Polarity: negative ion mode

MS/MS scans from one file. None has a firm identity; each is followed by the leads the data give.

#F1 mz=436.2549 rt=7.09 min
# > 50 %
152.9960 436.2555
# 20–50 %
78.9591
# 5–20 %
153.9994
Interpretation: Likely the lipid LPA 18:1 (C21H41O7P, [M-H]-). The selected precursor is its M+1 isotope peak.

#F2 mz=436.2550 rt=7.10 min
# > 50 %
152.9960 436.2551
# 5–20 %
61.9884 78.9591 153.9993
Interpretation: Ion formula C21H40O7P-; adduct and structure open. Class: Glycerophospholipids. The selected precursor is its M+1 isotope peak.

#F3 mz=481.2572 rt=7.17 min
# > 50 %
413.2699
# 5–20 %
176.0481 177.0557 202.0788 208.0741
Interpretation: Ion formula probably C27H38NaO6-. This ion alone may not settle the call.
Assigned peaks: 177.0557 = C10H9O3-; 413.2699 = C26H37O4- (CHNaO2 lost)

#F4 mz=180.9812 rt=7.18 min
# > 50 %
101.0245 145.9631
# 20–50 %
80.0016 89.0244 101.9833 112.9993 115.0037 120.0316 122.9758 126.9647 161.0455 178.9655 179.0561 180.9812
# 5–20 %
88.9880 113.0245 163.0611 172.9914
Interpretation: Ion formula C4H5O6S-; adduct and structure open. A better scan would help confirm this.

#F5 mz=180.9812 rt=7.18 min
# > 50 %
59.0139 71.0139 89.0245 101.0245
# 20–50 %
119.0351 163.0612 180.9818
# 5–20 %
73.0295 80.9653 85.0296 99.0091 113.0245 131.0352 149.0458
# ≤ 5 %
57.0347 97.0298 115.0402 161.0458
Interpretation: Ion C4H5O6S-, likely [M-H]- of C4H6O6S; structure open.
Ranked candidates for C4H6O6S [M-H]-: 4-oxo-4-sulfobutanoic acid, O=C(O)CCC(=O)S(=O)(=O)O: 0.18; 2-oxo-4-sulfobutanoic acid, O=C(O)C(=O)CCS(=O)(=O)O (in silico): 0.04; something else: 0.78
Assigned peaks: 57.0347 = C3H5O- (CO5S lost); 59.0139 = C2H3O2- (C2H2O4S lost); 71.0139 = C3H3O2- (CH2O4S lost); 73.0295 = C3H5O2- (CO4S lost); 80.9653 = HO3S- (C4H4O3 lost); 85.0296 = C4H5O2- (O4S lost); 89.0245 = C3H5O3- (CO3S lost); 99.0091 = C4H3O3- (H2O3S lost); 101.0245 = C4H5O3- (SO3 lost); 180.9818 = C4H5O6S- precursor

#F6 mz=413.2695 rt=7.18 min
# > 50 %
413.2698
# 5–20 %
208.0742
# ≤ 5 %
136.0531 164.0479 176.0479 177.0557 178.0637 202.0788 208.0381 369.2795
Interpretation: Tentatively COC(=O)C1=C(C)C(C)(CC=C(C)CCC=C(C)CCC=C(C)C)C(=O)C(C)=C1O (C26H38O4, [M-H]-). Class: Prenol lipids.
Ranked candidates for C26H38O4 [M-H]-: COC(=O)C1=C(C)C(C)(CC=C(C)CCC=C(C)CCC=C(C)C)C(=O)C(C)=C1O: 0.52; something else: 0.48
Assigned peaks: 136.0531 = C8H8O2-•; 164.0479 = C9H8O3-•; 176.0479 = C10H8O3-•; 177.0557 = C10H9O3-; 178.0637 = C10H10O3-•; 208.0742 = C11H12O4-•; 369.2795 = C25H37O2- (CO2 lost); 413.2698 = C26H37O4- precursor

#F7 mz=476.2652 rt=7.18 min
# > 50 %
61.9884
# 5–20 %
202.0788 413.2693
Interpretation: Ion formula probably C26H38NO7-.

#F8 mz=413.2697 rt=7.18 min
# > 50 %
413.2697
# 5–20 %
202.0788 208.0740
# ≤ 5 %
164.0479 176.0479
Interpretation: Ion C26H37O4-, likely [M-H]- of C26H38O4; structure open.
Ranked candidates for C26H38O4 [M-H]-: COC(=O)C1=C(C)C(C)(CC=C(C)CCC=C(C)CCC=C(C)C)C(=O)C(C)=C1O: 0.48; something else: 0.52
Assigned peaks: 164.0479 = C9H8O3-•; 176.0479 = C10H8O3-•; 208.0740 = C11H12O4-•; 413.2697 = C26H37O4- precursor

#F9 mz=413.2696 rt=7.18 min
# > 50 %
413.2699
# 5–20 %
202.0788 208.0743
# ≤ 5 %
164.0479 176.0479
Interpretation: Ion C26H37O4-, likely [M-H]- of C26H38O4; structure open. Class: Prenol lipids.
Ranked candidates for C26H38O4 [M-H]-: COC(=O)C1=C(C)C(C)(CC=C(C)CCC=C(C)CCC=C(C)C)C(=O)C(C)=C1O: 0.48; something else: 0.52
Assigned peaks: 164.0479 = C9H8O3-•; 176.0479 = C10H8O3-•; 208.0743 = C11H12O4-•; 413.2699 = C26H37O4- precursor

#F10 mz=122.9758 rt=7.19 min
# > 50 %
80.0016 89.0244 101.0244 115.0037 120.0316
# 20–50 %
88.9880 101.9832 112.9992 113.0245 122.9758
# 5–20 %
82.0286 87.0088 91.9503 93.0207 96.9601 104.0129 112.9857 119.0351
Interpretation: Ion formula C2H3O4S-; adduct and structure open. A better scan would help confirm this. Some main peaks are unassigned, so the spectrum may be mixed.

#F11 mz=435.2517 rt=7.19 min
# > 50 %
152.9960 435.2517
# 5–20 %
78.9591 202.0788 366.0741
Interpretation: Ion C21H40O7P-, likely [M-H]- of C21H41O7P; structure open.
Assigned peaks: 78.9591 = O3P-; 152.9960 = C3H6O5P-; 435.2517 = C21H40O7P- precursor

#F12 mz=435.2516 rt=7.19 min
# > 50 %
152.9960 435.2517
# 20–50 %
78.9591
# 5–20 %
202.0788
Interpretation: Ion C21H40O7P-, likely [M-H]- of C21H41O7P; structure open. Class: Glycerophospholipids.
Assigned peaks: 78.9591 = O3P-; 152.9960 = C3H6O5P-; 435.2517 = C21H40O7P- precursor

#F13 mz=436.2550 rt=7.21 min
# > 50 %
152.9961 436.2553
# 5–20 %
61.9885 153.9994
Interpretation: Ion formula C21H40O7P-; adduct and structure open. Class: Glycerophospholipids. The selected precursor is its M+1 isotope peak.

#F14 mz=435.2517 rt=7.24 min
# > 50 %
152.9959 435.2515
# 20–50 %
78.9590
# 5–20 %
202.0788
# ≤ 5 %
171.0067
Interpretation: Ion C21H40O7P-, likely [M-H]- of C21H41O7P; structure open. Class: Glycerophospholipids.
Assigned peaks: 78.9590 = O3P-; 152.9959 = C3H6O5P-; 435.2515 = C21H40O7P- precursor

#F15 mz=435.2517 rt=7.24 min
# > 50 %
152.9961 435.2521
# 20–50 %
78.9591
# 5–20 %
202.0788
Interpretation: Ion C21H40O7P-, likely [M-H]- of C21H41O7P; structure open. Class: Glycerophospholipids.
Assigned peaks: 78.9591 = O3P-; 152.9961 = C3H6O5P-; 435.2521 = C21H40O7P- precursor

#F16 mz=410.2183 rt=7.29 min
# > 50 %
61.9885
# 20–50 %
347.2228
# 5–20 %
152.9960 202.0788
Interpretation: Ion formula probably C21H32NO7-.

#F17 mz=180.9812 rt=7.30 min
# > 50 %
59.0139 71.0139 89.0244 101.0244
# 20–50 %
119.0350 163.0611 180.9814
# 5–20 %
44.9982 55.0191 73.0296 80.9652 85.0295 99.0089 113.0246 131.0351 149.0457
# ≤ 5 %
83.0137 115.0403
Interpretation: Ion C4H5O6S-, likely [M-H]- of C4H6O6S; structure open.
Ranked candidates for C4H6O6S [M-H]-: 4-oxo-4-sulfobutanoic acid, O=C(O)CCC(=O)S(=O)(=O)O: 0.18; 2-oxo-4-sulfobutanoic acid, O=C(O)C(=O)CCS(=O)(=O)O (in silico): 0.04; something else: 0.78
Assigned peaks: 44.9982 = CHO2- (C3H4O4S lost); 55.0191 = C3H3O- (CH2O5S lost); 59.0139 = C2H3O2- (C2H2O4S lost); 71.0139 = C3H3O2- (CH2O4S lost); 73.0296 = C3H5O2- (CO4S lost); 80.9652 = HO3S- (C4H4O3 lost); 85.0295 = C4H5O2- (O4S lost); 89.0244 = C3H5O3- (CO3S lost); 99.0089 = C4H3O3- (H2O3S lost); 101.0244 = C4H5O3- (SO3 lost); 180.9814 = C4H5O6S- precursor

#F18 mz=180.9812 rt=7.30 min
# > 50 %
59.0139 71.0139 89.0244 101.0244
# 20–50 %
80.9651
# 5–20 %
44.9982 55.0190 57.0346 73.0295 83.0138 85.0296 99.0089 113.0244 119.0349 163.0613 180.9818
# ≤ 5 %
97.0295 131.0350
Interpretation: Ion C4H5O6S-, likely [M-H]- of C4H6O6S; structure open.
Ranked candidates for C4H6O6S [M-H]-: 4-oxo-4-sulfobutanoic acid, O=C(O)CCC(=O)S(=O)(=O)O: 0.18; 2-oxo-4-sulfobutanoic acid, O=C(O)C(=O)CCS(=O)(=O)O (in silico): 0.04; something else: 0.78
Assigned peaks: 44.9982 = CHO2- (C3H4O4S lost); 55.0190 = C3H3O- (CH2O5S lost); 57.0346 = C3H5O- (CO5S lost); 59.0139 = C2H3O2- (C2H2O4S lost); 71.0139 = C3H3O2- (CH2O4S lost); 73.0295 = C3H5O2- (CO4S lost); 80.9651 = HO3S- (C4H4O3 lost); 83.0138 = C4H3O2- (H2O4S lost); 85.0296 = C4H5O2- (O4S lost); 89.0244 = C3H5O3- (CO3S lost); 99.0089 = C4H3O3- (H2O3S lost); 101.0244 = C4H5O3- (SO3 lost); 180.9818 = C4H5O6S- precursor

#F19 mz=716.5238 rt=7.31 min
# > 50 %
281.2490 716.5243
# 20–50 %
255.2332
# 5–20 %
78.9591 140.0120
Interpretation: Tentatively the lipid PE 34:1 (C39H76NO8P, [M-H]-).
Assigned peaks: 78.9591 = O3P-; 140.0120 = C2H7NO4P-; 255.2332 = C16H31O2-; 281.2490 = C18H33O2-; 716.5243 = C39H75NO8P- precursor

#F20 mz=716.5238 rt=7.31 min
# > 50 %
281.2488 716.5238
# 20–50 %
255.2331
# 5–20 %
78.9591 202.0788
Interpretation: Tentatively the lipid PE 34:1 (C39H76NO8P, [M-H]-).
Assigned peaks: 78.9591 = O3P-; 255.2331 = C16H31O2-; 281.2488 = C18H33O2-; 716.5238 = C39H75NO8P- precursor

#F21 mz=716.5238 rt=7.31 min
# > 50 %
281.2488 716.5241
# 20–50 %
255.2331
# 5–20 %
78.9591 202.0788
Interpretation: Tentatively the lipid PE 34:1 (C39H76NO8P, [M-H]-).
Assigned peaks: 78.9591 = O3P-; 255.2331 = C16H31O2-; 281.2488 = C18H33O2-; 716.5241 = C39H75NO8P- precursor

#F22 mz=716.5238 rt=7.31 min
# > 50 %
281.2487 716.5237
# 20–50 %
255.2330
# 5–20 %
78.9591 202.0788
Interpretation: Tentatively the lipid PE 34:1 (C39H76NO8P, [M-H]-).
Assigned peaks: 78.9591 = O3P-; 255.2330 = C16H31O2-; 281.2487 = C18H33O2-; 716.5237 = C39H75NO8P- precursor

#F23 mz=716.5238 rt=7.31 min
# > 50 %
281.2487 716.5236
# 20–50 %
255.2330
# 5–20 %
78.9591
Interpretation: Tentatively the lipid PE 34:1 (C39H76NO8P, [M-H]-).
Assigned peaks: 78.9591 = O3P-; 255.2330 = C16H31O2-; 281.2487 = C18H33O2-; 716.5236 = C39H75NO8P- precursor

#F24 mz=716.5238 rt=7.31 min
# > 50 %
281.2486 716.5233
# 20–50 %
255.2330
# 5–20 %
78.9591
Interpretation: Tentatively the lipid PE 34:1 (C39H76NO8P, [M-H]-).
Assigned peaks: 78.9591 = O3P-; 255.2330 = C16H31O2-; 281.2486 = C18H33O2-; 716.5233 = C39H75NO8P- precursor

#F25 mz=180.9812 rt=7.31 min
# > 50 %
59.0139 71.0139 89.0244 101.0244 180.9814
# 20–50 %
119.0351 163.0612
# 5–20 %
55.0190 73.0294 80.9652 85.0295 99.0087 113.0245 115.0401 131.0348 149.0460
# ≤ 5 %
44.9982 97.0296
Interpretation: Ion C4H5O6S-, likely [M-H]- of C4H6O6S; structure open.
Ranked candidates for C4H6O6S [M-H]-: 4-oxo-4-sulfobutanoic acid, O=C(O)CCC(=O)S(=O)(=O)O: 0.18; 2-oxo-4-sulfobutanoic acid, O=C(O)C(=O)CCS(=O)(=O)O (in silico): 0.04; something else: 0.78
Assigned peaks: 44.9982 = CHO2- (C3H4O4S lost); 55.0190 = C3H3O- (CH2O5S lost); 59.0139 = C2H3O2- (C2H2O4S lost); 71.0139 = C3H3O2- (CH2O4S lost); 73.0294 = C3H5O2- (CO4S lost); 80.9652 = HO3S- (C4H4O3 lost); 85.0295 = C4H5O2- (O4S lost); 89.0244 = C3H5O3- (CO3S lost); 99.0087 = C4H3O3- (H2O3S lost); 101.0244 = C4H5O3- (SO3 lost); 180.9814 = C4H5O6S- precursor
